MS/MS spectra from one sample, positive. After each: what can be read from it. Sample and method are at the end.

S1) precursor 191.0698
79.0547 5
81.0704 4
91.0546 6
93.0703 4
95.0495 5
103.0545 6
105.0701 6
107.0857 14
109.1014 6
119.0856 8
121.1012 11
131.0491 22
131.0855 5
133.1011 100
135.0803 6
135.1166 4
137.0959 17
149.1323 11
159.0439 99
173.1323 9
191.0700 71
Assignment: Composition C11H11O3+; not identified further. tR 206 s.

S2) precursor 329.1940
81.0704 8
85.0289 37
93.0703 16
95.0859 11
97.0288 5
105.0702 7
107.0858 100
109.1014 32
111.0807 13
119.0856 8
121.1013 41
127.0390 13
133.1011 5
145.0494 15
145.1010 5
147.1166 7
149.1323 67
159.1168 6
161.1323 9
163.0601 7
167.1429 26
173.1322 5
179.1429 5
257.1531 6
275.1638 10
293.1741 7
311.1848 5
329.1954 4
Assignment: Small ions: 167.1429 C11H19O+, 163.0601 C6H11O5+, 161.1323 C12H17+, 159.1168 C12H15+, 149.1323 C11H17+, 147.1166 C11H15+, 145.0494 C6H9O4+, 133.1011 C10H13+, 127.0390 C6H7O3+, 121.1013 C9H13+, 119.0856 C9H11+, 111.0807 C7H11O+, 109.1014 C8H13+, 107.0858 C8H11+, 105.0702 C8H9+, 95.0859 C7H11+, 93.0703 C7H9+, 85.0289 C4H5O2+, 81.0704 C6H9+. tR 206 s.

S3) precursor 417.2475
79.0547 4 C6H7+
81.0704 12 C6H9+
83.0860 4 C6H11+
85.0290 14 C4H5O2+
91.0548 4
93.0703 19 C7H9+
95.0859 13 C7H11+
105.0702 7 C8H9+
107.0858 100 C8H11+
109.1015 26 C8H13+
111.0807 9 C7H11O+
119.0854 5 C9H11+
121.1013 41 C9H13+
123.1171 3
127.0389 7 C6H7O3+
133.1012 7 C10H13+
145.0497 8 C6H9O4+
145.1010 14 C11H13+
147.1170 4
149.1324 78 C11H17+
159.1165 8 C12H15+
161.1324 6 C12H17+
163.0599 5 C6H11O5+
167.0701 23 C9H11O3+
167.1429 26 C11H19O+
181.0493 8 C9H9O4+
201.1634 8 C15H21+
Assignment: Best ion formula, uncertain: C21H37O8+. tR 207 s.

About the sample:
Organism or sample type: Stachytarpheta cayennensis
Mass spectrometer: Q Exactive
Material: plant
Extract: methanol-water (4:1)
Method: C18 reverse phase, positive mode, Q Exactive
Latitude and longitude as deposited: 21.59 N, 157.96 W
Dataset: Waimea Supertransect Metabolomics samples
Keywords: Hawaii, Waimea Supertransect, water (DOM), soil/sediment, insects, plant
